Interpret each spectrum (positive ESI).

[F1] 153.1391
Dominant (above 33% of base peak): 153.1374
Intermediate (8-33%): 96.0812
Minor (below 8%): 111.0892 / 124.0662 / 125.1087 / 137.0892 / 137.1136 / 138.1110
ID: Composition C9H17N2+; not identified further. A better scan would help confirm this. Observed at 11.4 min.

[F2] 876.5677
Dominant (above 33% of base peak): 146.9814 [C2H5NaO4P+] / 625.5176 / 749.5061 / 808.5802 / 809.5775
Intermediate (8-33%): 109.1014 [C8H13+] / 164.9919 [C2H7NaO5P+] / 184.0746 / 603.5352 / 604.5397 / 621.4963 / 626.5183 / 750.5083 / 751.5062 / 810.5991
Minor (below 8%): 622.4969 / 805.5449 / 806.5613
ID: Ion formula probably C47H84NNaO10P+. Another ion of the same compound would help confirm this. (p = 0.58). Observed at 11.9 min.

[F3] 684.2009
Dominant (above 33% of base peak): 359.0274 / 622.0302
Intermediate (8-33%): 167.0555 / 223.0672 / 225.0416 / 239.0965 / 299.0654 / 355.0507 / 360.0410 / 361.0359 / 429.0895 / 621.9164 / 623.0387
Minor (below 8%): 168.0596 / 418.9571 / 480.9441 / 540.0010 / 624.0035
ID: Likely siloxane background ion. A better scan would help confirm this. (p = 0.90). Observed at 12.7 min.

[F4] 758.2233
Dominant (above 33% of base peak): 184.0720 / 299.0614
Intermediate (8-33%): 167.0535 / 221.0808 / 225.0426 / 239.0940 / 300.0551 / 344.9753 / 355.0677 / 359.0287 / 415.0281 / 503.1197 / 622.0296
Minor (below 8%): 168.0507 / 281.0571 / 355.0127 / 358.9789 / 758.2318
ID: Likely siloxane background ion. (p = 0.95). Observed at 13.2 min.

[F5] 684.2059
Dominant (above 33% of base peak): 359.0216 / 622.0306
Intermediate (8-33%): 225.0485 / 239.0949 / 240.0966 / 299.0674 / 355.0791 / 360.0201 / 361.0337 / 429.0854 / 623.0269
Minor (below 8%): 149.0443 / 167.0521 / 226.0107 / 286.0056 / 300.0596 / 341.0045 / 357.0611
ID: Likely siloxane background ion. A better scan would help confirm this. (p = 0.92). Observed at 12.6 min.

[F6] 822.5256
Dominant (above 33% of base peak): 146.9819 / 184.0737 / 571.4709 [C37H63O4+] / 695.4626 [C39H68O8P+] / 754.5370 / 755.5472
Intermediate (8-33%): 421.2383 / 549.4875 [C35H65O4+] / 550.4930 / 572.4721 / 625.5269 / 647.4955 / 696.4643
Minor (below 8%): 147.9807 [C3H3NO4P+] / 164.9949 [C4H6O5P+] / 198.0888 [C6H17NO4P+] / 641.5199 / 756.5452
ID: Composition C45H77NO10P+; not identified further. A better scan would help confirm this. (p = 0.91). Observed at 11.4 min.

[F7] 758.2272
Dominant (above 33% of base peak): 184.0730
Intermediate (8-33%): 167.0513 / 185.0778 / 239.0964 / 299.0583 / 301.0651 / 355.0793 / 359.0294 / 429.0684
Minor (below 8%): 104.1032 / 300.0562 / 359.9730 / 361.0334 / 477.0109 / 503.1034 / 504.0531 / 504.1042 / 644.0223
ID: Likely siloxane background ion. A better scan would help confirm this. (p = 0.91). Observed at 13.0 min.

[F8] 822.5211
Dominant (above 33% of base peak): 146.9823 [C4H4O4P+] / 184.0739 / 571.4577 / 754.5354
Intermediate (8-33%): 198.0844 / 421.2333 / 549.4850 [C35H65O4+] / 550.4947 / 572.4749 [C33H67NO4P+] / 695.4598 [C39H68O8P+] / 696.4420 / 754.4311 / 755.5445
Minor (below 8%): 148.9865 / 625.5214 / 756.5200 [C41H75NO9P+] / 756.5499 / 808.5435
ID: Ion C45H77NO10P+, likely [M+H]+ of C45H76NO10P; structure open. A better scan would help confirm this. (p = 0.81). Observed at 11.4 min.

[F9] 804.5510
Dominant (above 33% of base peak): 146.9816 / 184.0732 / 621.4830 / 625.5159
Intermediate (8-33%): 599.5037 [C39H67O4+] / 603.5360 [C39H71O4+] / 622.4865 / 623.4927 / 745.4782 [C43H70O8P+] / 746.4807 / 749.5077 [C43H74O8P+] / 804.5509 [C46H79NO8P+ (precursor)]
Minor (below 8%): 164.9911 / 313.2755 [C19H37O3+] / 465.2368 [C25H38O6P+] / 600.5074 / 626.5217 / 747.4880 [C43H72O8P+]
ID: Ion formula probably C46H79NO8P+. This spectrum alone may not be enough to confirm it. (p = 0.63). Observed at 12.1 min.

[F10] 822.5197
Dominant (above 33% of base peak): 146.9825 [C4H4O4P+] / 184.0726 / 571.4702 [C37H63O4+] / 695.4565 / 754.5361
Intermediate (8-33%): 198.0894 / 421.2247 / 549.4881 [C35H65O4+] / 572.4777 / 696.4031 / 696.4630 / 697.4695 / 754.4312 / 755.5406 / 756.5406
Minor (below 8%): 647.4697 / 808.5880 / 822.5248 [C45H77NO10P+ (precursor)]
ID: Ion C45H77NO10P+, likely [M+H]+ of C45H76NO10P; structure open. A better scan would help confirm this. (p = 0.81). Observed at 11.5 min.

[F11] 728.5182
Dominant (above 33% of base peak): 146.9824 / 184.0734
Intermediate (8-33%): 523.4686 / 545.4517 / 669.4457 [C35H67NaO8P+]
Minor (below 8%): 524.4690 / 546.4571 / 728.5165 [C38H76NNaO8P+ (precursor)]
ID: Ion formula probably C38H76NNaO8P+. Likely class: Glycerophospholipids. (p = 0.87). Observed at 11.8 min.

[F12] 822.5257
Dominant (above 33% of base peak): 146.9815 / 184.0741 / 571.4708 [C37H63O4+] / 695.4681 / 754.5403 / 755.5409
Intermediate (8-33%): 185.0740 / 421.2304 / 549.4786 / 550.4994 / 572.4635 / 626.5249 / 695.3907 [C37H60O10P+] / 696.4574 [C38H67NO8P+] / 697.4832 / 754.4401 / 756.5483 / 808.5651
ID: A weak lead: PS 39:6, C45H76NO10P, [M+H]+. (p = 0.56). Observed at 12.0 min.

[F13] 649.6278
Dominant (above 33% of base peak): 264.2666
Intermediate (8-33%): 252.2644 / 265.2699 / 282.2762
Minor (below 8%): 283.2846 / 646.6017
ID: Probably Cer 42:2;O2, C42H81NO3, as [M+H]+. What was isolated is the M+1 isotope of that ion. (p = 0.77). Observed at 11.5 min.

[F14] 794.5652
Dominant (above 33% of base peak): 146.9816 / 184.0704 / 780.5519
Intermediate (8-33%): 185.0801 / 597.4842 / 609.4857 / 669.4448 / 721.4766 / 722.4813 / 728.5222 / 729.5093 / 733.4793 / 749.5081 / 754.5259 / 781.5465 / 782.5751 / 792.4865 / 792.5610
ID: Ion formula probably C45H79NO8P+. What was isolated is the M+2 isotope of that ion. (p = 0.63). Observed at 11.7 min.

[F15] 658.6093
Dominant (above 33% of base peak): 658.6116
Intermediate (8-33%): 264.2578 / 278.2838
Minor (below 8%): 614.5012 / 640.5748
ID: Composition C41H81NNaO3+; not identified further. Another ion of the same compound would help confirm this. Observed at 12.0 min.

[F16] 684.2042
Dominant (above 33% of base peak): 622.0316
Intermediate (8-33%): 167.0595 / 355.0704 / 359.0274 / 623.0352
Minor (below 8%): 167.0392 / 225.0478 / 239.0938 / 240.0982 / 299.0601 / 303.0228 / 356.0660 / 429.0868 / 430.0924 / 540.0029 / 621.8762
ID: Likely siloxane background ion. A better scan would help confirm this. (p = 0.81). Observed at 13.3 min.

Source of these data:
Source given for the study: animalia
Mass spectrometer: maXis
Preparation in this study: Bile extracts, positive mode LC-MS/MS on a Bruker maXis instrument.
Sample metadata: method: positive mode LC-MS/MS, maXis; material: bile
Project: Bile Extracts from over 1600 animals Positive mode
